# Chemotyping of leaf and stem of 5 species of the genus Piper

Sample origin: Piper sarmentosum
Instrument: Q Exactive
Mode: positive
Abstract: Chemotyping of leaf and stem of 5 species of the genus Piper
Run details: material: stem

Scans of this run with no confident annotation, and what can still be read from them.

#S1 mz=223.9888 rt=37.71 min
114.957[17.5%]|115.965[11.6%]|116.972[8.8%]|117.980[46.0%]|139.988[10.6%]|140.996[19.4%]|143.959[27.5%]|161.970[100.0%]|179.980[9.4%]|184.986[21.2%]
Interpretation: Likely inorganic or metal-containing ion.

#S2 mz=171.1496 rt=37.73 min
72.045[27.2%] "C3H6NO+ loss of C6H13N"|72.082[3.2%] "C4H10N+ loss of C5H9NO"|83.086[6.8%] "C6H11+ loss of C3H8N2O"|88.953[18.7%]|89.072[55.2%] "C3H9N2O+ loss of C6H10"|106.964[3.6%]|130.160[4.7%]|171.149[100.0%] "precursor"
Interpretation: Tentatively 3-Cyclohexyl-1,1-dimethylurea, CN(C)C(=O)NC1CCCCC1 (C9H18N2O, [M+H]+).
Ranked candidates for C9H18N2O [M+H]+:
- 3-Cyclohexyl-1,1-dimethylurea, CN(C)C(=O)NC1CCCCC1, p=55%
- something else, p=45%

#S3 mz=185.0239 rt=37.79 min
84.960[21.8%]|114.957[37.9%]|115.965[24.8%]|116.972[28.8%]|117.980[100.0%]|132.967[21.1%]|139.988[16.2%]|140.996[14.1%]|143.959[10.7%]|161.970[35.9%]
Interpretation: Likely inorganic or metal-containing ion.

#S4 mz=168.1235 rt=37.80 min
84.960[44.8%]|85.964[9.8%]|89.060[100.0%] "C4H9O2+ loss of C2H9NO2"|102.971[6.4%]|107.071[5.9%] "C4H11O3+ loss of C2H7NO"|125.987[2.6%]|126.972[5.4%]|133.086[11.3%] "C6H13O3+ loss of H2O + NH3"|140.952[2.1%]|151.097[62.4%] "C6H15O4+ loss of NH3"
Interpretation: [M+NH4]+ of C6H14O4; a weak lead is Triethylene glycol, OCCOCCOCCO or something close to it. Likely class: Organooxygen compounds.
Ranked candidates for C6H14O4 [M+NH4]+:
- Triethylene glycol, OCCOCCOCCO, p=49%
- something else, p=51%

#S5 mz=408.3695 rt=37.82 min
57.071[6.9%] "C4H9+"|71.086[12.4%] "C5H11+"|85.102[9.7%] "C6H13+"|89.060[97.0%]|107.071[8.4%] "C4H11O3+"|133.086[46.5%]|177.112[7.3%]|195.123[100.0%] "C8H19O5+"|251.047[7.5%]|391.343[69.1%] "C22H47O5+ loss of NH3"
Interpretation: [M+NH4]+ of C22H46O5; a weak lead is 2-[2-[2-(2-tetradecoxyethoxy)ethoxy]ethoxy]ethanol, CCCCCCCCCCCCCCOCCOCCOCCOCCO or something close to it. Likely class: Organooxygen compounds.
Ranked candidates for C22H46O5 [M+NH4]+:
- 2-[2-[2-(2-tetradecoxyethoxy)ethoxy]ethoxy]ethanol, CCCCCCCCCCCCCCOCCOCCOCCOCCO, p=68%
- something else, p=32%

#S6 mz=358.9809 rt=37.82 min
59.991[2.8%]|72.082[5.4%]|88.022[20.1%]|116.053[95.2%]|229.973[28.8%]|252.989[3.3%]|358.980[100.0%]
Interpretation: Reads as aluminium adduct ion (AlC15H8O7S+).

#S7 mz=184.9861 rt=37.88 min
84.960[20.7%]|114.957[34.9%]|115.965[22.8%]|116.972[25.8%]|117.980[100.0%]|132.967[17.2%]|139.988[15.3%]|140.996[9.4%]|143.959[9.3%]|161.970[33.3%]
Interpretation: Likely inorganic or metal-containing ion.

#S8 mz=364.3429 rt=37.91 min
57.071[15.2%] "C4H9+"|71.086[19.6%] "C5H11+"|73.029[5.8%] "C3H5O2+"|80.948[3.2%]|85.102[14.1%] "C6H13+"|89.060[90.8%]|107.071[5.9%] "C4H11O3+"|133.086[25.7%]|151.097[100.0%] "C6H15O4+"|347.316[54.1%] "C20H43O4+ loss of NH3"
Interpretation: [M+NH4]+ of C20H42O4; a weak lead is 2-[2-(2-tetradecoxyethoxy)ethoxy]ethanol, CCCCCCCCCCCCCCOCCOCCOCCO or something close to it. Likely class: Organooxygen compounds.
Ranked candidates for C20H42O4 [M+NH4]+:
- 2-[2-(2-tetradecoxyethoxy)ethoxy]ethanol, CCCCCCCCCCCCCCOCCOCCOCCO, p=60%
- something else, p=40%

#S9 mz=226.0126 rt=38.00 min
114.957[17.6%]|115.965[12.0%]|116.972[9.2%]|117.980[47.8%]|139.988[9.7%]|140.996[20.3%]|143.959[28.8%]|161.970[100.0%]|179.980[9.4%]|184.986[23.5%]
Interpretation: Likely inorganic or metal-containing ion.

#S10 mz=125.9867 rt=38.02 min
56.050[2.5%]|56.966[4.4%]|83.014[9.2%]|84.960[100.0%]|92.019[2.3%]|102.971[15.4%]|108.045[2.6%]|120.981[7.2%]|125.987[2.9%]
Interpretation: Reads as calcium adduct ion (CaC3H4NO2+).

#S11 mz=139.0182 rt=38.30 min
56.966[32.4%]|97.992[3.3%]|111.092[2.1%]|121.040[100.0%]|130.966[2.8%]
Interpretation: Reads as calcium adduct ion (CaC4H7N2O+). This scan alone may not settle the call.

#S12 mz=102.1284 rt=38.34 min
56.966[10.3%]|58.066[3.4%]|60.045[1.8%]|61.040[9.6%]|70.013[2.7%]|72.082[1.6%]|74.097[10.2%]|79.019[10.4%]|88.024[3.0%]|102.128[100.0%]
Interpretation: Ion formula probably C6H16N+.

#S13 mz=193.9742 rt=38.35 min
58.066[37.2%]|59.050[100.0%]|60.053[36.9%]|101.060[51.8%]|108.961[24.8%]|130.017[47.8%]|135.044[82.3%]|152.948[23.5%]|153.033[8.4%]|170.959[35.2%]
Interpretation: No formula scored well. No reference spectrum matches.

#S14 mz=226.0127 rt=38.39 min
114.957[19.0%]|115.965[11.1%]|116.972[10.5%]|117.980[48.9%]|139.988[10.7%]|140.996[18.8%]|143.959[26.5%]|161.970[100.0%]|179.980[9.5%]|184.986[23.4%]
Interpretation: Likely inorganic or metal-containing ion.

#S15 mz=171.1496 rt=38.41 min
72.045[28.8%] "C3H6NO+ loss of C6H13N"|72.081[3.2%] "C4H10N+ loss of C5H9NO"|83.086[8.3%] "C6H11+ loss of C3H8N2O"|88.953[17.7%]|89.072[55.4%] "C3H9N2O+ loss of C6H10"|106.964[2.1%]|130.159[4.6%]|153.091[1.2%]|171.149[100.0%] "precursor"
Interpretation: Tentatively 3-Cyclohexyl-1,1-dimethylurea, CN(C)C(=O)NC1CCCCC1 (C9H18N2O, [M+H]+).
Ranked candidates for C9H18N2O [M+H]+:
- 3-Cyclohexyl-1,1-dimethylurea, CN(C)C(=O)NC1CCCCC1, p=55%
- something else, p=45%

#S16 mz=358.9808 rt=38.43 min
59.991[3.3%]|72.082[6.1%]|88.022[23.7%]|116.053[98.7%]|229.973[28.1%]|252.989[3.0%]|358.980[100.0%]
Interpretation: Reads as aluminium adduct ion (AlC15H8O7S+).

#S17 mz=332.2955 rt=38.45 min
57.071[18.0%] "C4H9+"|67.055[11.5%] "C5H7+"|79.055[8.7%] "C6H7+"|81.071[12.1%] "C6H9+"|93.071[13.0%] "C7H9+"|95.086[12.3%] "C7H11+"|107.086[12.5%] "C8H11+"|121.102[31.3%] "C9H13+"|135.117[15.6%] "C10H15+ loss of C12H23NO"|332.295[100.0%] "precursor"
Interpretation: Tentatively the lipid FA 18:4 amide of isobutylamine (C22H37NO, [M+H]+).

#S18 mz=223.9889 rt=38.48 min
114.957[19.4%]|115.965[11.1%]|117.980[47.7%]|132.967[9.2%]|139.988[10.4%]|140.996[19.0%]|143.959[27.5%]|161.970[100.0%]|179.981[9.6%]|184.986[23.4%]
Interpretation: Likely inorganic or metal-containing ion.

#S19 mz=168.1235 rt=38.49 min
84.960[39.8%]|85.964[7.8%]|89.060[100.0%] "C4H9O2+ loss of C2H9NO2"|102.971[7.2%]|107.071[4.8%] "C4H11O3+ loss of C2H7NO"|125.987[2.1%]|126.972[5.3%]|133.086[12.2%] "C6H13O3+ loss of H2O + NH3"|143.997[2.1%]|151.097[56.5%] "C6H15O4+ loss of NH3"
Interpretation: [M+NH4]+ of C6H14O4; a weak lead is Triethylene glycol, OCCOCCOCCO or something close to it. Likely class: Organooxygen compounds.
Ranked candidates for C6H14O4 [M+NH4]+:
- Triethylene glycol, OCCOCCOCCO, p=49%
- something else, p=51%

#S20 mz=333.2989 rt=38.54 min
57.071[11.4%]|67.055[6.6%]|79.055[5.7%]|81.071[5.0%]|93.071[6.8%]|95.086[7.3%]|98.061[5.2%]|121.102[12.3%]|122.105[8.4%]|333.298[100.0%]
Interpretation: Small ions: 121.102 C9H13+. No formula scored well. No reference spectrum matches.

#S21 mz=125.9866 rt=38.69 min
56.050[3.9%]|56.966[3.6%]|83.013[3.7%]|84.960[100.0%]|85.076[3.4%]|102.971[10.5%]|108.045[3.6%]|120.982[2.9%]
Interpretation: Reads as calcium adduct ion (CaC3H4NO2+).

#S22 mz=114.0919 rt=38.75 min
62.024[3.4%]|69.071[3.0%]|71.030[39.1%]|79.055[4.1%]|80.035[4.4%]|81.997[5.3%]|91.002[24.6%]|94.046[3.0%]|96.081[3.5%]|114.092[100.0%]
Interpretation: Ion formula probably C6H12NO+.

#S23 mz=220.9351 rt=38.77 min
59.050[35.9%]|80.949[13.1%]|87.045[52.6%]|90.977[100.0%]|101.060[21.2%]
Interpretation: No formula scored well. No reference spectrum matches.

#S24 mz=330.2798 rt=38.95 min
72.082[16.8%] "C4H10N+"|90.977[15.7%]|91.055[12.9%] "C7H7+"|98.061[29.5%] "C5H8NO+"|98.985[7.1%]|149.024[6.1%]|220.935[14.3%]|259.206[7.5%] "C18H27O+ loss of C4H9N"|288.922[5.7%]|330.280[100.0%] "precursor"
Interpretation: Ion formula probably C22H36NO+.

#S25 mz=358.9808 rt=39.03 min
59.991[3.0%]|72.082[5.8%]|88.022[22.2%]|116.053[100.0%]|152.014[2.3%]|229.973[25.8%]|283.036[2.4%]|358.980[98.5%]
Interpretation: Reads as aluminium adduct ion (AlC15H8O7S+).

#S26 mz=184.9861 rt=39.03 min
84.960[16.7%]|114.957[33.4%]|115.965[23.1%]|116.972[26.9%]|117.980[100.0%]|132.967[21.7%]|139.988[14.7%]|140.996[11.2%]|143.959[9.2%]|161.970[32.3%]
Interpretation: Likely inorganic or metal-containing ion.

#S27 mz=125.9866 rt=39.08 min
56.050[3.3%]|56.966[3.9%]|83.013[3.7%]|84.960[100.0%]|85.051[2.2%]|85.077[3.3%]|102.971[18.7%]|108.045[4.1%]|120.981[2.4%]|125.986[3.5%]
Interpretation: Reads as calcium adduct ion (CaC3H4NO2+).

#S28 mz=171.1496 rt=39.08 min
72.045[27.6%] "C3H6NO+ loss of C6H13N"|72.082[3.8%] "C4H10N+ loss of C5H9NO"|83.086[7.7%] "C6H11+ loss of C3H8N2O"|88.953[15.5%]|89.072[53.7%] "C3H9N2O+ loss of C6H10"|106.964[2.7%]|129.979[2.2%]|130.160[4.5%]|153.091[1.1%]|171.149[100.0%] "precursor"
Interpretation: Tentatively 3-Cyclohexyl-1,1-dimethylurea, CN(C)C(=O)NC1CCCCC1 (C9H18N2O, [M+H]+).
Ranked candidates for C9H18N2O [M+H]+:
- 3-Cyclohexyl-1,1-dimethylurea, CN(C)C(=O)NC1CCCCC1, p=55%
- something else, p=45%

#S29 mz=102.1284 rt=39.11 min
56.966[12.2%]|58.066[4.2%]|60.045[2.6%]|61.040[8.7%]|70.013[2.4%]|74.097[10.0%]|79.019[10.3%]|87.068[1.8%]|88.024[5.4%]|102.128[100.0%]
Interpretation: Ion formula probably C6H16N+.

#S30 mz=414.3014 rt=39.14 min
57.071[6.1%] "C4H9+"|74.097[8.2%] "C4H12N+"|86.097[35.1%] "C5H12N+"|95.086[6.0%] "C7H11+"|109.102[4.2%] "C8H13+"|135.044[81.6%] "C8H7O2+"|161.060[18.6%] "C10H9O2+"|175.076[6.2%] "C11H11O2+"|341.211[33.6%] "C22H29O3+ loss of C4H11N"|414.301[100.0%] "precursor"
Interpretation: Likely formula C26H39NO3 ([M+H]+, ion C26H40NO3+). Likely class: Benzodioxoles.
Ranked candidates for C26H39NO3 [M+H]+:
- CC(C)CNC(=O)C=CC=CCCCCCCCCCCc1ccc2c(c1)OCO2, p=30%
- CCC(C)NC(=O)C=CC=CCCCCCCCCCCc1ccc2c(c1)OCO2 (in silico), p=3%
- something else, p=67%

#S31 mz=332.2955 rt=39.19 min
67.055[4.9%] "C5H7+"|70.066[12.1%] "C4H8N+"|72.082[42.7%] "C4H10N+"|81.071[6.2%] "C6H9+"|95.086[5.4%] "C7H11+"|98.061[27.4%] "C5H8NO+"|121.102[6.5%] "C9H13+"|135.117[4.1%] "C10H15+ loss of C12H23NO"|149.060[10.4%]|332.296[100.0%] "precursor"
Interpretation: Likely formula C22H37NO ([M+H]+, ion C22H38NO+).

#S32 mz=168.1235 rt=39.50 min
84.960[36.7%]|85.964[9.0%]|89.060[100.0%] "C4H9O2+ loss of C2H9NO2"|102.971[6.6%]|107.071[4.7%] "C4H11O3+ loss of C2H7NO"|126.973[4.3%]|133.086[11.2%] "C6H13O3+ loss of H2O + NH3"|143.997[2.1%]|145.000[2.2%]|151.097[55.5%] "C6H15O4+ loss of NH3"
Interpretation: [M+NH4]+ of C6H14O4; a weak lead is Triethylene glycol, OCCOCCOCCO or something close to it. Likely class: Organooxygen compounds.
Ranked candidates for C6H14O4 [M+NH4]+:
- Triethylene glycol, OCCOCCOCCO, p=49%
- something else, p=51%

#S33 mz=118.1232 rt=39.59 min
58.066[16.5%] "C3H8N+ loss of C3H8O"|59.074[17.8%]|72.082[14.2%] "C4H10N+ loss of C2H6O"|74.097[3.7%] "C4H12N+ loss of C2H4O"|100.113[34.5%] "C6H14N+ loss of H2O"|118.123[100.0%] "precursor"
Interpretation: [M+H]+ of C6H15NO, probably N,N-Diethylethanolamine, CCN(CC)CCO. Likely class: Organonitrogen compounds.
Ranked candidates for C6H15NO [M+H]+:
- N,N-Diethylethanolamine, CCN(CC)CCO, p=80%
- something else, p=20%

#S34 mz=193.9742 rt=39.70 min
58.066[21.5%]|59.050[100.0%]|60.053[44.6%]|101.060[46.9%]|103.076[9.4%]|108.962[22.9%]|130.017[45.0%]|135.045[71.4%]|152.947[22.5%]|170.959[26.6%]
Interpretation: No formula scored well. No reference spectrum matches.
